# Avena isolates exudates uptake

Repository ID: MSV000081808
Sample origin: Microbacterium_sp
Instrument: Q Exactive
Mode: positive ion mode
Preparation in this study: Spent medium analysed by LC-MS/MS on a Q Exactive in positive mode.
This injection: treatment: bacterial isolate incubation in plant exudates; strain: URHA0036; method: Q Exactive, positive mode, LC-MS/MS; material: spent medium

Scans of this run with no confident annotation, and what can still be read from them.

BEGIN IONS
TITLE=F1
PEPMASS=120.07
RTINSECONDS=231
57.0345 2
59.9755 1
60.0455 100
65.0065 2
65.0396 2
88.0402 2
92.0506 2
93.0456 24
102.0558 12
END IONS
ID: Fragments with one fitting formula: 93.0456 C5H5N2+. No formula scored well. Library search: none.

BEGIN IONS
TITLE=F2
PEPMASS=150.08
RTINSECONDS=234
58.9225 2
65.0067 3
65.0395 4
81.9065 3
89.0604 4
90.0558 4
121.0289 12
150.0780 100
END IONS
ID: No formula scored well. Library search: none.

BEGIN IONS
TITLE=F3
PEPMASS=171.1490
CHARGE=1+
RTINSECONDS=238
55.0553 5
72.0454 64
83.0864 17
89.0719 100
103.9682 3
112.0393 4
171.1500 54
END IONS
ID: Fragments with one fitting formula: 89.0719 C3H9N2O+, 83.0864 C6H11+, 72.0454 C3H6NO+, 55.0553 C4H7+. No formula scored well. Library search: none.

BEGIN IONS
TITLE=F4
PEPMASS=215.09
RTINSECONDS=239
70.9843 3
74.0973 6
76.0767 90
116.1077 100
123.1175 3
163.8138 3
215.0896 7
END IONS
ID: Fragments with one fitting formula: 76.0767 C3H10NO+. No formula scored well. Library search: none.

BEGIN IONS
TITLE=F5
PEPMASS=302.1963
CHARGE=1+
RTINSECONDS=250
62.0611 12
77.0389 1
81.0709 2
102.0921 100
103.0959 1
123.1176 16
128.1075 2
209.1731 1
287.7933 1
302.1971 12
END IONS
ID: Fragments with one fitting formula: 123.1176 C9H15+, 102.0921 C5H12NO+, 62.0611 C2H8NO+. No formula scored well. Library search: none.

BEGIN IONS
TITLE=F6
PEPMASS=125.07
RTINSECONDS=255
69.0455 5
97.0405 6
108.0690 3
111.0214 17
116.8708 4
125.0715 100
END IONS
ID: Fragments with one fitting formula: 97.0405 C4H5N2O+, 69.0455 C3H5N2+. No formula scored well. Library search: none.

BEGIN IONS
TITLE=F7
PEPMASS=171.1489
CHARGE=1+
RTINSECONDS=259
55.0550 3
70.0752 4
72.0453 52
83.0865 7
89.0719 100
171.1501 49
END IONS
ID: Fragments with one fitting formula: 89.0719 C3H9N2O+, 83.0865 C6H11+, 72.0453 C3H6NO+. No formula scored well. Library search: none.

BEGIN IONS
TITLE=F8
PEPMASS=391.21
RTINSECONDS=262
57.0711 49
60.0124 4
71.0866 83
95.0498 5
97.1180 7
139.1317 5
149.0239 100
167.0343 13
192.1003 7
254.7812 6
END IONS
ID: Fragments with one fitting formula: 95.0498 C6H7O+, 71.0866 C5H11+, 57.0711 C4H9+. No formula scored well. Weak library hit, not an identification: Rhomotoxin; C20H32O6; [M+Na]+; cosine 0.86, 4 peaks.
